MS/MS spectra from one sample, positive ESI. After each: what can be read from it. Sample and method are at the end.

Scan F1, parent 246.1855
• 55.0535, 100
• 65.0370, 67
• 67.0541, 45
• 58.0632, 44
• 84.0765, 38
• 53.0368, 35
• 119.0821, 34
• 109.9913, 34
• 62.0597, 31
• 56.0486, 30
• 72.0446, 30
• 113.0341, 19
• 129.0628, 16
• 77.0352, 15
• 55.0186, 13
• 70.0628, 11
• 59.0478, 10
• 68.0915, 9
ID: Candidate ion formulas, none certain: C16H24NO+ (54% of fragment height). Under C16H24NO+: assigned ions: 72.0446 C3H6NO+, 67.0541 C5H7+, 65.0370 C5H5+, 62.0597 C2H8NO+, 59.0478 C3H7O+, 56.0486 C3H6N+, 55.0535 C4H7+, 55.0186 C3H3O+, 53.0368 C4H5+. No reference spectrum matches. RT = 21 s

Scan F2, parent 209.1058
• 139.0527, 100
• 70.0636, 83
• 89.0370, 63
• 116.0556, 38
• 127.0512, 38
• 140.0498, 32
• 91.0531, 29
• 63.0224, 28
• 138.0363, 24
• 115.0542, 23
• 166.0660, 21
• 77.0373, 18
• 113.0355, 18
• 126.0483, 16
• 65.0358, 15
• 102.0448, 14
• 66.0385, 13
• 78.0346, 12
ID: Candidate ion formulas, none certain: C14H13N2+ (62% of fragment height). Top candidate: [M+H]+ of C14H12N2. Under C14H13N2+: main product ions: 166.0660 C12H8N+, 140.0498 C10H6N+, 139.0527 C11H7+, 115.0542 C9H7+, 91.0531 C7H7+, 89.0370 C7H5+, 78.0346 C5H4N+, 77.0373 C6H5+, 70.0636 C4H8N+, 63.0224 C5H3+. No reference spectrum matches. RT = 65 s

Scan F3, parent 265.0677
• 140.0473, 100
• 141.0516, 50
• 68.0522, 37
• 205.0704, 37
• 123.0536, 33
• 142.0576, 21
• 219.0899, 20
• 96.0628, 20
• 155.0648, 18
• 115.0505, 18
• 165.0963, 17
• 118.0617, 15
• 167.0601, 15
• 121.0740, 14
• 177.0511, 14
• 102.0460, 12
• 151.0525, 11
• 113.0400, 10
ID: Ion formula C12H10N4NaO2+; adduct and structure open. This ion alone may not settle the call. RT = 78 s

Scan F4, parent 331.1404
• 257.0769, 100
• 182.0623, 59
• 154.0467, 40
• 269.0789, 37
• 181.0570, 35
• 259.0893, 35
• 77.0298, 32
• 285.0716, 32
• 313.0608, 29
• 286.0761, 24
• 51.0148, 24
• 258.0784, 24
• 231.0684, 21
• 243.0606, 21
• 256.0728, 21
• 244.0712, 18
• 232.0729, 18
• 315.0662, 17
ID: Tentative composition C19H20N2NaO2+. This ion alone may not settle the call. Much of the strong signal is not assigned to this ion. RT = 86 s

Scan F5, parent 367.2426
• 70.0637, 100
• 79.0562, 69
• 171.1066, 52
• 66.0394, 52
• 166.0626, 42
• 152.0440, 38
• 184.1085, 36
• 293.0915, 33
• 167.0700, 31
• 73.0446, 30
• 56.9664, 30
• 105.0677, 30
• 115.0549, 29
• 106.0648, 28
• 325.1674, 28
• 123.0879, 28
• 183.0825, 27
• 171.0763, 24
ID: Low-mass fragments fit 70.0637 C4H8N+. Formula: undetermined. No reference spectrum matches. RT = 134 s

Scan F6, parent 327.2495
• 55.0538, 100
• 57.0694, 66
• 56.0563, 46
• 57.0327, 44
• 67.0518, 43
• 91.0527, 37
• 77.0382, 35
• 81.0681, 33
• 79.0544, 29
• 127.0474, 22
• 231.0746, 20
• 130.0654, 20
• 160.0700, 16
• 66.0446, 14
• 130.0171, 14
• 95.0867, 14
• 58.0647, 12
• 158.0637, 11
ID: Tentative composition C19H35O4+. Estimated probability 0.60. RT = 134 s.
Peaks:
- 55.0538 = C4H7+
- 57.0327 = C3H5O+
- 57.0694 = C4H9+
- 77.0382 = C6H5+
- 79.0544 = C6H7+
- 81.0681 = C6H9+
- 91.0527 = C7H7+
- 95.0867 = C7H11+

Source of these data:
Sample origin: Antarctic bacteria
Instrument: Agilent QTOF
Project: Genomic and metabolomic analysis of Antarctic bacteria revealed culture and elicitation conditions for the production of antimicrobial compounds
